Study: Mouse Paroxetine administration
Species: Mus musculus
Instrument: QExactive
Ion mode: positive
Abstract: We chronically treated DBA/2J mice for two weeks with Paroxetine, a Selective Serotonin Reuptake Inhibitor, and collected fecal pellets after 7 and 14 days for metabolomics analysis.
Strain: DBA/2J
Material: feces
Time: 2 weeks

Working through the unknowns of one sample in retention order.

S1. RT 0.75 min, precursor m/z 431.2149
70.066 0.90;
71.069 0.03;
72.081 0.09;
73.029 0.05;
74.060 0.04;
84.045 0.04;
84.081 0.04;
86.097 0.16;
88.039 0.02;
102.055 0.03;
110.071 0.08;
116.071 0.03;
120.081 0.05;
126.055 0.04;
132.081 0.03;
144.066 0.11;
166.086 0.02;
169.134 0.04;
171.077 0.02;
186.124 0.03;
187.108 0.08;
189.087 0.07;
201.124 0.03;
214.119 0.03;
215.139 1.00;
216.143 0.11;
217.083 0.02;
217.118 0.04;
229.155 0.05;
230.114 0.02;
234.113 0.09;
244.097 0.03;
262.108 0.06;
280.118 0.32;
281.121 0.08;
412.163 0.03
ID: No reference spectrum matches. Formula: undetermined. Low-mass fragments fit 144.066 C6H10NO3+, 120.081 C8H10N+, 86.097 C5H12N+, 73.029 C3H5O2+, 72.081 C4H10N+, 70.066 C4H8N+. Often a marker: 86.097 (leucine or isoleucine immonium), 70.066 (proline immonium); isomers are possible.

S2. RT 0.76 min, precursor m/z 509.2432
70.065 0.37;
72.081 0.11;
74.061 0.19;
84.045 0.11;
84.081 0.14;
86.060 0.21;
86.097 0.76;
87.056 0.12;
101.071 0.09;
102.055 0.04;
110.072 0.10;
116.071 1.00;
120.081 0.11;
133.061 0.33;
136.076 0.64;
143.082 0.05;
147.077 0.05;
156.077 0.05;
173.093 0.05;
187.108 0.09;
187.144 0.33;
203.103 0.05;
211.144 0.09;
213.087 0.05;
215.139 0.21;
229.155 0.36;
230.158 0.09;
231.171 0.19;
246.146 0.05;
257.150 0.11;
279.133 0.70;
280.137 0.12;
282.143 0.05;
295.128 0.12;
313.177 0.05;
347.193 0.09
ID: Ion formula probably C24H37N4O6S+.
Peaks:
  70.065 = C4H8N+
  72.081 = C4H10N+
  74.061 = C3H8NO+
  84.045 = C4H6NO+
  84.081 = C5H10N+
  86.060 = C4H8NO+
  86.097 = C5H12N+
  87.056 = C3H7N2O+
  101.071 = C4H9N2O+
  102.055 = C4H8NO2+
  110.072 = C5H8N3+
  116.071 = C5H10NO2+
  120.081 = C8H10N+
  133.061 = C4H9N2O3+
  136.076 = C8H10NO+
  143.082 = C6H11N2O2+
  147.077 = C5H11N2O3+
  156.077 = C6H10N3O2+
  173.093 = C7H13N2O3+
  187.108 = C8H15N2O3+
  187.144 = C9H19N2O2+
  203.103 = C8H15N2O4+
  211.144 = C11H19N2O2+
  213.087 = C9H13N2O4+
  215.139 = C10H19N2O3+
  229.155 = C11H21N2O3+
  231.171 = C11H23N2O3+
  246.146 = C10H20N3O4+
  257.150 = C12H21N2O4+
  279.133 = C14H19N2O4+
  295.128 = C14H19N2O5+
  313.177 = C15H25N2O5+
  347.193 = C14H27N4O6+

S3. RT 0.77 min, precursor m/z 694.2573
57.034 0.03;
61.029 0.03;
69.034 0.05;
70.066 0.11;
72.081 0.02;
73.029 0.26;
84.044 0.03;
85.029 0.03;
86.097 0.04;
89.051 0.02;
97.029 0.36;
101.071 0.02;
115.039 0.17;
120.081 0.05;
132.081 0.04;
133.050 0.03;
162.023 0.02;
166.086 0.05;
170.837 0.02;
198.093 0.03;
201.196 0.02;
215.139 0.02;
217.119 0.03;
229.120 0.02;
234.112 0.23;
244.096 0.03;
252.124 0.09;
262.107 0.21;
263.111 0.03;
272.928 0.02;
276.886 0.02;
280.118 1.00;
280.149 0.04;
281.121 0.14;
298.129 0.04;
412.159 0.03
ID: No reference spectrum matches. Candidate ion formulas, none certain: C29H44NO18+ (97% of fragment height). Assuming C29H44NO18+: fragment formulas: 280.118 C14H18NO5+, 262.107 C14H16NO4+, 252.124 C13H18NO4+, 234.112 C13H16NO3+, 166.086 C9H12NO2+, 115.039 C5H7O3+, 97.029 C5H5O2+, 73.029 C3H5O2+, 69.034 C4H5O+.

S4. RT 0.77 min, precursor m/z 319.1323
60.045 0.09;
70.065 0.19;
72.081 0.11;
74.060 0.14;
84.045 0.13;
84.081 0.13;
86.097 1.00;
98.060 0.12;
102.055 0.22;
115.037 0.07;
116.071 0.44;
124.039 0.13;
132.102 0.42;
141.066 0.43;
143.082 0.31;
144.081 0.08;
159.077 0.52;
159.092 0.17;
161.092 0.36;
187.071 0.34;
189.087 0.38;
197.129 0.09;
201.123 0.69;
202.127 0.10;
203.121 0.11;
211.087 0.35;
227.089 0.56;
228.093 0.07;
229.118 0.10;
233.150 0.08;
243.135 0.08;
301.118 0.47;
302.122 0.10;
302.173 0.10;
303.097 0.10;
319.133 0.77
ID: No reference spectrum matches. Formula: undetermined. Low-mass fragments fit 161.092 C6H13N2O3+, 159.092 C10H11N2+, 159.077 C6H11N2O3+, 144.081 C10H10N+, 143.082 C6H11N2O2+, 141.066 C6H9N2O2+, 116.071 C5H10NO2+, 102.055 C4H8NO2+, 86.097 C5H12N+, 84.081 C5H10N+, 84.045 C4H6NO+, 74.060 C3H8NO+, 72.081 C4H10N+, 70.065 C4H8N+, 60.045 C2H6NO+. Often a marker: 159.092 (tryptophan immonium), 86.097 (leucine or isoleucine immonium), 70.065 (proline immonium); isomers are possible.

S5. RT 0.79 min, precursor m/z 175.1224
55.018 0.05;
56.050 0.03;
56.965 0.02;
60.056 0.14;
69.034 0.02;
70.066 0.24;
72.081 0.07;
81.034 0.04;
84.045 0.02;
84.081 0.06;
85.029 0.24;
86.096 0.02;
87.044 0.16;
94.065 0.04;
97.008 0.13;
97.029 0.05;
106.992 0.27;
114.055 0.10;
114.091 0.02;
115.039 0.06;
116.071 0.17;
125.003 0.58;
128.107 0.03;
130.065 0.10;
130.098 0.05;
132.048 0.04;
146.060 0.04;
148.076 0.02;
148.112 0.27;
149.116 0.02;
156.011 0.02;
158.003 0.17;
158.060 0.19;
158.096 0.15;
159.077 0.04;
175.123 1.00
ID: Composition C11H15N2+; not identified further. May be an in-source fragment. Some main peaks are unassigned, so the spectrum may be mixed.

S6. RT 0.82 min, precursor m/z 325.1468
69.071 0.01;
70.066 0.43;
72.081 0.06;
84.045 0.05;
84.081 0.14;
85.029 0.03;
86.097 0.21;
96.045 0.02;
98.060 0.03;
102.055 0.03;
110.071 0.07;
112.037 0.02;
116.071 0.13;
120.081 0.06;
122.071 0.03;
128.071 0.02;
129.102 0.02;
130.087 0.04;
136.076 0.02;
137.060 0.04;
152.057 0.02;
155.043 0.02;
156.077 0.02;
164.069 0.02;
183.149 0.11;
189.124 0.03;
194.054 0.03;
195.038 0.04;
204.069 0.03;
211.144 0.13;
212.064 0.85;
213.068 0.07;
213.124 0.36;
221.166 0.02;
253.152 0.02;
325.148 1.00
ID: Ion formula probably C12H22N4NaO5+.
Peaks:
  70.066 = C4H8N+
  72.081 = C4H10N+
  84.045 = C4H6NO+
  84.081 = C5H10N+
  86.097 = C5H12N+
  98.060 = C5H8NO+
  110.071 = C5H8N3+
  116.071 = C5H10NO2+
  120.081 = C8H10N+
  130.087 = C6H12NO2+
  137.060 = C8H9O2+
  183.149 = C10H19N2O+
  195.038 = C6H8N2NaO4+
  211.144 = C11H19N2O2+
  212.064 = C6H11N3NaO4+
  213.124 = C10H17N2O3+
  325.148 = precursor

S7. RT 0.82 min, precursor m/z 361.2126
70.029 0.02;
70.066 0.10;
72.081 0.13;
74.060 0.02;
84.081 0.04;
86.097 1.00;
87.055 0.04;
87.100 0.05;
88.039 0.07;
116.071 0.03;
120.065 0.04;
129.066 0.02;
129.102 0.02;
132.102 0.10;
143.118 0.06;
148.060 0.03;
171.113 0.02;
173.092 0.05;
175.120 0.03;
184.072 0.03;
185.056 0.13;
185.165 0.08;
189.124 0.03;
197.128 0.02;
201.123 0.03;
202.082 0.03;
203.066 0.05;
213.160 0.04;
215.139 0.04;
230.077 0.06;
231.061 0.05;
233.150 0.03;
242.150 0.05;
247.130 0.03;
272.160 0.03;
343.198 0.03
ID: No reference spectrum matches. Candidate ion formulas, none certain: C20H29N2O4+ (77% of fragment height). Low-mass fragments fit 88.039 C3H6NO2+, 86.097 C5H12N+, 72.081 C4H10N+, 70.066 C4H8N+.

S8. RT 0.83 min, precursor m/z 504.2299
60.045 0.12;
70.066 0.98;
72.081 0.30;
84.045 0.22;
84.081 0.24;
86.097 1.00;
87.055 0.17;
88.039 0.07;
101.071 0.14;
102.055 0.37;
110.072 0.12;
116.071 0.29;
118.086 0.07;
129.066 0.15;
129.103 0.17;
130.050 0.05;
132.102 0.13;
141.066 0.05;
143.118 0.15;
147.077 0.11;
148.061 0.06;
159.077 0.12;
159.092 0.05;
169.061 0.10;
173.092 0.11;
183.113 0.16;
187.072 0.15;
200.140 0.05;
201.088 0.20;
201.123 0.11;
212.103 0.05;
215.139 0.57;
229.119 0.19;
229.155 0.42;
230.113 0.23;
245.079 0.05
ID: Ion formula probably C20H34N5O10+. A better scan would help confirm this.
Peaks:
  60.045 = C2H6NO+
  70.066 = C4H8N+
  72.081 = C4H10N+
  84.045 = C4H6NO+
  84.081 = C5H10N+
  86.097 = C5H12N+
  87.055 = C3H7N2O+
  88.039 = C3H6NO2+
  101.071 = C4H9N2O+
  102.055 = C4H8NO2+
  110.072 = C5H8N3+
  116.071 = C5H10NO2+
  118.086 = C5H12NO2+
  129.066 = C5H9N2O2+
  129.103 = C6H13N2O+
  130.050 = C5H8NO3+
  132.102 = C6H14NO2+
  141.066 = C6H9N2O2+
  143.118 = C7H15N2O+
  147.077 = C5H11N2O3+
  148.061 = C5H10NO4+
  159.077 = C6H11N2O3+
  159.092 = C10H11N2+
  169.061 = C7H9N2O3+
  173.092 = C7H13N2O3+
  183.113 = C9H15N2O2+
  187.072 = C7H11N2O4+
  200.140 = C9H18N3O2+
  201.088 = C8H13N2O4+
  201.123 = C9H17N2O3+
  212.103 = C9H14N3O3+
  215.139 = C10H19N2O3+
  229.119 = C10H17N2O4+
  229.155 = C11H21N2O3+
  230.113 = C9H16N3O4+

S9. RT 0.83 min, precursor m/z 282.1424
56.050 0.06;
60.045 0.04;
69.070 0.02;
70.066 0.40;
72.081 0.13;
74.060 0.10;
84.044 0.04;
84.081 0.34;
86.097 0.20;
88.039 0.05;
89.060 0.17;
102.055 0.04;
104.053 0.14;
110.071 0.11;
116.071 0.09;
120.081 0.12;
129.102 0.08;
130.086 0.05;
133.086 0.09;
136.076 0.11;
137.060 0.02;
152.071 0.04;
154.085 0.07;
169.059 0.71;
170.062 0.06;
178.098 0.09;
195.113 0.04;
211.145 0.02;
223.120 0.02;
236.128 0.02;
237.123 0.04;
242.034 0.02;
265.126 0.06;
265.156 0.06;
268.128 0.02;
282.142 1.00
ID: Likely formula C11H21N3O4 ([M+Na]+, ion C11H21N3NaO4+).
Peaks:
  56.050 = C3H6N+
  60.045 = C2H6NO+
  70.066 = C4H8N+
  72.081 = C4H10N+
  74.060 = C3H8NO+
  84.044 = C4H6NO+
  84.081 = C5H10N+
  86.097 = C5H12N+
  88.039 = C3H6NO2+
  89.060 = C4H9O2+
  102.055 = C4H8NO2+
  110.071 = C5H8N3+
  116.071 = C5H10NO2+
  120.081 = C8H10N+
  129.102 = C6H13N2O+
  130.086 = C6H12NO2+
  133.086 = C6H13O3+
  136.076 = C8H10NO+
  152.071 = C8H10NO2+
  154.085 = C6H13NNaO2+
  169.059 = C5H10N2NaO3+
  178.098 = C9H12N3O+
  195.113 = C10H15N2O2+ (CH6NNaO2 lost)
  282.142 = precursor

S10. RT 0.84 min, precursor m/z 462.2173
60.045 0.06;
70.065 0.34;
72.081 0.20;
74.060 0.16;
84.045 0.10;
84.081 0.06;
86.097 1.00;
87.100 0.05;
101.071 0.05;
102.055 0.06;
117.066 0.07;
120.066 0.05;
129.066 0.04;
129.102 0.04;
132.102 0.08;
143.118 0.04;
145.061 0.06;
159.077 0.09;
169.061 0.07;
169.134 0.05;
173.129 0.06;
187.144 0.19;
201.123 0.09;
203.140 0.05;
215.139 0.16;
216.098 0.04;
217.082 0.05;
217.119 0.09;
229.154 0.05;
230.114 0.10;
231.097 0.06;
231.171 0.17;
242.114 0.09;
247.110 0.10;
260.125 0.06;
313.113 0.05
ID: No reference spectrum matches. Formula: undetermined. Low-mass fragments fit 169.061 C7H9N2O3+, 159.077 C6H11N2O3+, 145.061 C5H9N2O3+, 120.066 C4H10NO3+, 117.066 C4H9N2O2+, 102.055 C4H8NO2+, 101.071 C4H9N2O+, 86.097 C5H12N+, 84.081 C5H10N+, 84.045 C4H6NO+, 74.060 C3H8NO+, 72.081 C4H10N+, 70.065 C4H8N+, 60.045 C2H6NO+. Often a marker: 86.097 (leucine or isoleucine immonium), 70.065 (proline immonium); isomers are possible.

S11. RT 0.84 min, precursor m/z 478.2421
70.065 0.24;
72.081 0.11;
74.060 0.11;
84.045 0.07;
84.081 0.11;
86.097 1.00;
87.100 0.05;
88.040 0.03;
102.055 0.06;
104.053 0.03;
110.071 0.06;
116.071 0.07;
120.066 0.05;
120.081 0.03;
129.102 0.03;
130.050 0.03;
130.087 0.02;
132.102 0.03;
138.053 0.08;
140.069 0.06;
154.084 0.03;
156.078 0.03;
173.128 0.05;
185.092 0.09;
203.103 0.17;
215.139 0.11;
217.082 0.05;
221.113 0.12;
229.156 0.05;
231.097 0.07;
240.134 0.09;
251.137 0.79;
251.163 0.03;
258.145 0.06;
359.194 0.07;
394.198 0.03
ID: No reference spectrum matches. Formula: undetermined. Low-mass fragments fit 120.066 C4H10NO3+, 116.071 C5H10NO2+, 102.055 C4H8NO2+, 86.097 C5H12N+, 84.081 C5H10N+, 84.045 C4H6NO+, 74.060 C3H8NO+, 72.081 C4H10N+, 70.065 C4H8N+. Often a marker: 86.097 (leucine or isoleucine immonium), 70.065 (proline immonium); isomers are possible.

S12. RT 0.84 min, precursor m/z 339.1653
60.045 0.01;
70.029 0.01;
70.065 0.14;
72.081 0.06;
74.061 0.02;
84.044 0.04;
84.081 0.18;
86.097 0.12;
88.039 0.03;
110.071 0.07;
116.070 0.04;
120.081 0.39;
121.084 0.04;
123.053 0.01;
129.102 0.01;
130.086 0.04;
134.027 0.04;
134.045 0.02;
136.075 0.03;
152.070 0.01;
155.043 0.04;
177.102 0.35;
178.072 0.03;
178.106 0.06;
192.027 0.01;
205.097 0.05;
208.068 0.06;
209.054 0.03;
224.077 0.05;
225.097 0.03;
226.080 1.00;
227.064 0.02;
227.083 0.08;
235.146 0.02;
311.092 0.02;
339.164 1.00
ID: Likely formula C13H24N4O5 ([M+Na]+, ion C13H24N4NaO5+).
Peaks:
  70.065 = C4H8N+
  72.081 = C4H10N+
  84.081 = C5H10N+
  86.097 = C5H12N+
  110.071 = C5H8N3+
  116.070 = C5H10NO2+
  120.081 = C8H10N+
  130.086 = C6H12NO2+
  155.043 = C4H8N2NaO3+
  177.102 = C10H13N2O+
  205.097 = C11H13N2O2+
  208.068 = C7H11N3NaO3+
  226.080 = C7H13N3NaO4+
  339.164 = precursor

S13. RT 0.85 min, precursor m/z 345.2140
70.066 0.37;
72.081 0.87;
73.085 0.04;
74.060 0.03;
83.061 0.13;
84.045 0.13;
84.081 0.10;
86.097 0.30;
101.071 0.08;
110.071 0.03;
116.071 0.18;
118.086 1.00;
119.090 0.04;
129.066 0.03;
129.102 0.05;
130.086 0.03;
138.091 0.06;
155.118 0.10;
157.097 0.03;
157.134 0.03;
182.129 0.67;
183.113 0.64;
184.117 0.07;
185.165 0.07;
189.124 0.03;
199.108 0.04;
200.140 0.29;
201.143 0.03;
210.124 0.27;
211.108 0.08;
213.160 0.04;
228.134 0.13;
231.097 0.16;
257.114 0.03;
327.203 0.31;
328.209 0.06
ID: Tentatively Gln-Val-Val, CC(C)C(NC(=O)C(NC(=O)C(N)CCC(N)=O)C(C)C)C(=O)O or a related isomer (C15H28N4O5, [M+H]+).
Peaks:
  70.066 = C4H8N+
  72.081 = C4H10N+
  83.061 = C4H7N2+
  84.045 = C4H6NO+
  84.081 = C5H10N+
  86.097 = C5H12N+
  101.071 = C4H9N2O+
  116.071 = C5H10NO2+
  118.086 = C5H12NO2+
  129.102 = C6H13N2O+
  138.091 = C8H12NO+
  155.118 = C8H15N2O+
  182.129 = C9H16N3O+
  183.113 = C9H15N2O2+
  185.165 = C10H21N2O+
  200.140 = C9H18N3O2+
  210.124 = C10H16N3O2+
  211.108 = C10H15N2O3+
  228.134 = C10H18N3O3+
  231.097 = C9H15N2O5+
  327.203 = C15H27N4O4+ (H2O lost)
Chance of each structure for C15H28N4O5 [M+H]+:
  Gln-Val-Val, CC(C)C(NC(=O)C(NC(=O)C(N)CCC(N)=O)C(C)C)C(=O)O (0.39)
  other (0.61)

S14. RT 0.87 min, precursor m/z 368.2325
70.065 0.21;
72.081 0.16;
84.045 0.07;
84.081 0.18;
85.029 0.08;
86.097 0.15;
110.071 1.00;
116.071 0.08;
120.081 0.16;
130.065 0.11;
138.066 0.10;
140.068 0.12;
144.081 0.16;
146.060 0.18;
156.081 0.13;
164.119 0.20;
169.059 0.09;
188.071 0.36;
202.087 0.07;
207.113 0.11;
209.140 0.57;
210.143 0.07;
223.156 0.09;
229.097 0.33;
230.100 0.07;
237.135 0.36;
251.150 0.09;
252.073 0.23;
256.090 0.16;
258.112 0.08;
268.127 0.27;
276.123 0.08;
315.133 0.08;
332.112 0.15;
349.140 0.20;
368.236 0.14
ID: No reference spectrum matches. Formula: undetermined. Low-mass fragments fit 156.081 C11H10N+, 144.081 C10H10N+, 138.066 C6H8N3O+, 130.065 C9H8N+, 120.081 C8H10N+, 116.071 C5H10NO2+, 86.097 C5H12N+, 85.029 C4H5O2+, 84.081 C5H10N+, 84.045 C4H6NO+, 72.081 C4H10N+, 70.065 C4H8N+. Often a marker: 120.081 (phenylalanine immonium), 84.081 (lysine or pipecolate immonium), 70.065 (proline immonium); isomers are possible.

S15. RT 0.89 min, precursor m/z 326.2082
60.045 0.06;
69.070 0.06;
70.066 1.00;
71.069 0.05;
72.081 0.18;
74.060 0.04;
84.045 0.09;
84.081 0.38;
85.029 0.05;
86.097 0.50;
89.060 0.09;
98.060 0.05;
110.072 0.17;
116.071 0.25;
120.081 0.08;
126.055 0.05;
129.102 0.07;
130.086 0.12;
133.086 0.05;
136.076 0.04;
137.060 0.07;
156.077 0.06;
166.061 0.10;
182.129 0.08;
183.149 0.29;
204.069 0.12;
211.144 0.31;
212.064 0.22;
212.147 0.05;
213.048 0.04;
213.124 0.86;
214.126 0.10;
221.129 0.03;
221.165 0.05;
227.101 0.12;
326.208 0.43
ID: Tentatively Ile-Pro-Pro, CCC(C)C(N)C(=O)N1CCCC1C(=O)N1CCCC1C(=O)O or a related isomer (C16H27N3O4, [M+H]+). Likely class: Polypeptides.
Peaks:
  60.045 = C2H6NO+
  69.070 = C5H9+
  70.066 = C4H8N+
  72.081 = C4H10N+
  74.060 = C3H8NO+
  84.045 = C4H6NO+
  84.081 = C5H10N+
  85.029 = C4H5O2+
  86.097 = C5H12N+
  98.060 = C5H8NO+
  110.072 = C5H8N3+
  116.071 = C5H10NO2+
  120.081 = C8H10N+
  126.055 = C6H8NO2+
  129.102 = C6H13N2O+
  130.086 = C6H12NO2+
  136.076 = C8H10NO+
  137.060 = C8H9O2+
  156.077 = C6H10N3O2+
  166.061 = C7H8N3O2+
  182.129 = C9H16N3O+
  183.149 = C10H19N2O+
  211.144 = C11H19N2O2+
  213.124 = C10H17N2O3+
  221.165 = C13H21N2O+
  326.208 = precursor
Chance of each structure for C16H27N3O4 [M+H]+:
  Ile-Pro-Pro, CCC(C)C(N)C(=O)N1CCCC1C(=O)N1CCCC1C(=O)O (0.53)
  Leu-Pro-Pro, CC(C)CC(N)C(=O)N1CCCC1C(=O)N1CCCC1C(=O)O (0.13)
  other (0.34)

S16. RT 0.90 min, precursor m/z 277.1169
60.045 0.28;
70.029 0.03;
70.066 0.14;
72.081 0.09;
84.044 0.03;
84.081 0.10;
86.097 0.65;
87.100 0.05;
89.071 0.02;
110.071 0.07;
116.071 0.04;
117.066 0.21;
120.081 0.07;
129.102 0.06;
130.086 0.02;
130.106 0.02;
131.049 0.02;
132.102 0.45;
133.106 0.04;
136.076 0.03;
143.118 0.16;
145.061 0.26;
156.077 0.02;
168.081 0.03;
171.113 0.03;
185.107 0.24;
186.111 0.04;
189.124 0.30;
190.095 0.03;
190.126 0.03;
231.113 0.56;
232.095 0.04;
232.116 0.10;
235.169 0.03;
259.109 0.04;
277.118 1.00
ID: Ion formula probably C14H17N2O4+.
Peaks:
  60.045 = C2H6NO+
  70.029 = C3H4NO+
  70.066 = C4H8N+
  72.081 = C4H10N+
  84.044 = C4H6NO+
  84.081 = C5H10N+
  86.097 = C5H12N+
  116.071 = C5H10NO2+
  117.066 = C4H9N2O2+
  120.081 = C8H10N+
  129.102 = C6H13N2O+
  136.076 = C8H10NO+
  145.061 = C5H9N2O3+
  168.081 = C12H10N+
  185.107 = C12H13N2+ (C2H4O4 lost)
  231.113 = C13H15N2O2+ (CH2O2 lost)
  259.109 = C14H15N2O3+ (H2O lost)
  277.118 = precursor
